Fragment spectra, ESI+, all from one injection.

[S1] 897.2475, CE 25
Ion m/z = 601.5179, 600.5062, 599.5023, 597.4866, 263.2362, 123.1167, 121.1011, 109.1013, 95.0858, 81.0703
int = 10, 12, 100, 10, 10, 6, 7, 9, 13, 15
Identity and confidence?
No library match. Formula: undetermined. Low-mass fragments fit 123.1167 C9H15+, 121.1011 C9H13+, 109.1013 C8H13+, 95.0858 C7H11+, 81.0703 C6H9+. The spectrum may be mixed. tR 15.9 min.

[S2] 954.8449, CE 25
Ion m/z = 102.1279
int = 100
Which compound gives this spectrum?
Tentative composition C61H112NO6+. Class: Glycerolipids. Confidence 0.78. tR 15.9 min.

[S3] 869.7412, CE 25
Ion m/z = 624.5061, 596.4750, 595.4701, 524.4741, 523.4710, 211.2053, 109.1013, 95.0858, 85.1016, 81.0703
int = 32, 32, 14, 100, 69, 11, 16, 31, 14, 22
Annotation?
Ion formula C55H98NO6+; adduct and structure open. The selected precursor is its M+1 isotope peak. tR 15.9 min.

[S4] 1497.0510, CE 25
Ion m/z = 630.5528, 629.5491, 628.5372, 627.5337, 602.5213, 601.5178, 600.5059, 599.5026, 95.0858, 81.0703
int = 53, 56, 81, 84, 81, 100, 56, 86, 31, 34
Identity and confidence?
Ion formula C83H152NO17P2+; adduct and structure open. Some main peaks are unassigned, so the spectrum may be mixed. tR 15.9 min.

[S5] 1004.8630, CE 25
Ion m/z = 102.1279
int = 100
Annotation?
Tentative composition C65H114NO6+. Class: Glycerolipids. Confidence 0.80. tR 16.0 min.

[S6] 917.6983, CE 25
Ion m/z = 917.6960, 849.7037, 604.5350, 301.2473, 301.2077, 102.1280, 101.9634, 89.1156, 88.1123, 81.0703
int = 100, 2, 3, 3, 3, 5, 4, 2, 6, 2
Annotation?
Ion formula C57H98KO6+; adduct and structure open. This ion alone may not settle the call. tR 15.9 min.

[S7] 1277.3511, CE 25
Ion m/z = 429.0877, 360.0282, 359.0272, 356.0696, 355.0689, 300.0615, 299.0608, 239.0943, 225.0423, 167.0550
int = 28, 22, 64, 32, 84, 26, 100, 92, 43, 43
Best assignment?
Reads as siloxane background ion. Confidence 0.95. tR 15.9 min.

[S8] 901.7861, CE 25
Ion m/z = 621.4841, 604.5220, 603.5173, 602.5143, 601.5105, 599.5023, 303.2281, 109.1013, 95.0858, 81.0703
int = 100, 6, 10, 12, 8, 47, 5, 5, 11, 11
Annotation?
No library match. Formula: undetermined. Low-mass fragments fit 95.0858 C7H11+, 81.0703 C6H9+. The spectrum may be mixed. tR 15.9 min.

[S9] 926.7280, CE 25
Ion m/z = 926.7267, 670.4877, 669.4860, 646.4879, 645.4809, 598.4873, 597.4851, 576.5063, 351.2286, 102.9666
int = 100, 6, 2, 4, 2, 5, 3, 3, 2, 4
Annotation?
Tentative composition C59H98NaO6+. The selected precursor is its M+1 isotope peak. The spectrum may be mixed. tR 16.0 min.

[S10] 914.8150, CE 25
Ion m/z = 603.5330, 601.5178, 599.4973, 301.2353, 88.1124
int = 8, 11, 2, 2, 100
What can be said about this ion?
Tentative composition C58H108NO6+. Confidence 0.81. tR 15.9 min.
Assigned peaks: 603.5330 C39H71O4+ | 601.5178 C39H69O4+

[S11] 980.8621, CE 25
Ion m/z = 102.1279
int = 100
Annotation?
Tentative composition C63H114NO6+. Confidence 0.81. tR 15.9 min.

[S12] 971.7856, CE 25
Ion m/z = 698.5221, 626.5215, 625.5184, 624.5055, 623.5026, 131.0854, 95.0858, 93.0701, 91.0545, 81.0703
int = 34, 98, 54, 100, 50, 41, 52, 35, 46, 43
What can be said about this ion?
Ion formula C63H104NO6+; adduct and structure open. Class: Glycerolipids. The selected precursor is its M+1 isotope peak. Confidence 0.98. tR 16.0 min.

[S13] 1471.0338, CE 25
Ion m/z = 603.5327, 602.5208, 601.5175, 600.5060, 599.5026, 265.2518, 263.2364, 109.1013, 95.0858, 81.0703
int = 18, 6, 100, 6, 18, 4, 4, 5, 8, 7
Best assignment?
Ion formula C81H150NO17P2+; adduct and structure open. Some main peaks are unassigned, so the spectrum may be mixed. tR 15.9 min.

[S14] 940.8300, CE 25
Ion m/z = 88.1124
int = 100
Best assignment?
Tentative composition C60H110NO6+. Confidence 0.82. tR 15.9 min.

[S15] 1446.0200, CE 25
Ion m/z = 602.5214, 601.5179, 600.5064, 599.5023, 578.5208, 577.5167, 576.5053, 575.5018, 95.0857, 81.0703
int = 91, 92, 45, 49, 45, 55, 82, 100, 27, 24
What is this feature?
Ion formula C79H148NO17P2+; adduct and structure open. The selected precursor is its M+1 isotope peak. tR 15.9 min.

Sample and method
Sample origin: Mus musculus
Instrument: Thermo Q Exactive Plus Orbitrap
Treatment: 24 h fasting then N-acetylcysteine
Material: liver
Time: 3 h NAC
Method: positive mode, reversed phase C18
Genotype: wild type
Sample: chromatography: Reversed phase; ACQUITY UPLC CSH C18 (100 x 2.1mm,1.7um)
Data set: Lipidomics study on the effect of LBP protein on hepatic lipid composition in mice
